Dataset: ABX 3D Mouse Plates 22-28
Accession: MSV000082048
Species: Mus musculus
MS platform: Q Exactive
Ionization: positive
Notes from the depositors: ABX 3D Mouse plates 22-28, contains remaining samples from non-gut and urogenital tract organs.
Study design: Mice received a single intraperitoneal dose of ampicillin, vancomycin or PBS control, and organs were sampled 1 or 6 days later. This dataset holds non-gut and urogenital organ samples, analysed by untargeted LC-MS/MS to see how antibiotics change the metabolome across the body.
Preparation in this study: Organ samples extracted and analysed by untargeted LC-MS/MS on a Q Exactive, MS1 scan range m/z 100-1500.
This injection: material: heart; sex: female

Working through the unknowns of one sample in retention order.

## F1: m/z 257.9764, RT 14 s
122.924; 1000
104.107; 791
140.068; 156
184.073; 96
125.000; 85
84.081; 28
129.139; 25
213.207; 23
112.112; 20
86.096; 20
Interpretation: Reads as inorganic or metal-containing ion. A better scan would help confirm this. (p = 0.78)

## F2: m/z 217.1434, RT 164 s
97.101; 1000 = C7H13+
217.143; 929 = precursor
55.055; 730 = C4H7+
125.096; 569 = C8H13O+ (C3H8O3 lost)
79.054; 485 = C6H7+
107.086; 388 = C8H11+
194.943; 348
83.086; 341 = C6H11+
57.034; 320 = C3H5O+
157.025; 270
84.960; 186
67.055; 166 = C5H7+
155.071; 110 = C8H11O3+ (C3H10O lost)
185.826; 94
204.935; 92
81.070; 90 = C6H9+
91.055; 86 = C7H7+
80.994; 84
89.103; 81
69.070; 80 = C5H9+
77.062; 72
69.034; 72 = C4H5O+
Interpretation: A weak lead: MG 8:0;O, C11H22O5, [M+H-H2O]+. (p = 0.76)

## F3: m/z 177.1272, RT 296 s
177.127; 1000 = precursor
119.049; 774 = C8H7O+ (C4H10 lost)
107.085; 512 = C8H11+ (C4H6O lost)
58.066; 417
172.953; 210
131.086; 191 = C10H11+ (C2H6O lost)
93.070; 164 = C7H9+ (C5H8O lost)
88.022; 152
117.070; 136 = C9H9+ (C3H8O lost)
91.054; 130 = C7H7+ (C5H10O lost)
118.126; 117
96.916; 116
149.132; 114 = C11H17+ (CO lost)
107.975; 107
116.849; 104
Interpretation: Likely formula C12H16O ([M+H]+, ion C12H17O+). (p = 0.71).
Ranked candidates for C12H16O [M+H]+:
2-propan-2-ylidene-4,5,6,7-tetrahydro-3H-inden-1-one, CC(C)=C1CC2=C(CCCC2)C1=O 7%
4-butylidene-6,7-dihydro-5H-1-benzofuran, CCCC=C1CCCc2occc21 5%
other 88%

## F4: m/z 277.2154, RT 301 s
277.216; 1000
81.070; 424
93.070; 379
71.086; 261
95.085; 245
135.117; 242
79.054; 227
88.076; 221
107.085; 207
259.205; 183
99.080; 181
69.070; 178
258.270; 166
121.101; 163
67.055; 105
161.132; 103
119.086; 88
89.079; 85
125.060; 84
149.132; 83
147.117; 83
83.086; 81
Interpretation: Losses from the precursor: H2O to 259.205. By mass alone: 161.132 C12H17+, 149.132 C11H17+, 147.117 C11H15+, 135.117 C10H15+, 125.060 C7H9O2+, 121.101 C9H13+, 119.086 C9H11+, 107.085 C8H11+, 99.080 C6H11O+, 95.085 C7H11+, 93.070 C7H9+, 83.086 C6H11+, 81.070 C6H9+, 79.054 C6H7+, 71.086 C5H11+, 69.070 C5H9+, 67.055 C5H7+.

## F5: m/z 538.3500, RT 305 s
184.073; 1000 = C5H15NO4P+
104.107; 797 = C5H14NO+
520.340; 112 = C26H51NO7P+ (H2O lost)
456.074; 75
395.258; 68
90.977; 64
86.097; 62 = C5H12N+
351.054; 61
120.046; 59
439.072; 55
61.007; 45
Interpretation: Probably LPC 18:1;O, C26H52NO8P, as [M+H]+. (p = 0.89)

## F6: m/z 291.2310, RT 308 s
291.231; 1000 = precursor
242.248; 453
135.117; 402 = C10H15+
121.101; 395 = C9H13+
93.070; 378 = C7H9+
81.070; 357 = C6H9+
217.195; 307 = C16H25+ (C3H6O2 lost)
107.086; 298 = C8H11+
149.132; 272 = C11H17+
119.086; 263 = C9H11+
147.117; 242 = C11H15+
259.204; 235
79.054; 221 = C6H7+
133.101; 211 = C10H13+
67.054; 186 = C5H7+
161.132; 129 = C12H17+
95.086; 129 = C7H11+
241.196; 128
163.148; 107 = C12H19+
105.070; 105 = C8H9+
171.117; 83
175.112; 83 = C12H15O+
Interpretation: Ion formula C19H31O2+; adduct and structure open. (p = 0.99)

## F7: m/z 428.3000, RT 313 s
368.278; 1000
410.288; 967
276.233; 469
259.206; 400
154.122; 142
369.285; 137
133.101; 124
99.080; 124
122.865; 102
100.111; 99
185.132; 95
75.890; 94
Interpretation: Tentative composition C23H42NO6+.

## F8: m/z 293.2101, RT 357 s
293.210; 1000 = precursor
81.070; 365 = C6H9+
95.085; 317 = C7H11+
67.054; 261 = C5H7+
109.101; 230 = C8H13+
105.070; 112 = C8H9+
123.116; 91 = C9H15+
119.085; 90 = C9H11+
83.086; 86 = C6H11+
125.096; 76 = C8H13O+
243.209; 75
149.096; 74 = C10H13O+
163.111; 74 = C11H15O+
69.070; 70 = C5H9+
119.980; 70
214.999; 67
164.215; 67
177.125; 67
107.086; 66 = C8H11+
155.914; 63
206.828; 63
74.061; 57
Interpretation: Tentative composition C18H29O3+. (p = 0.84)
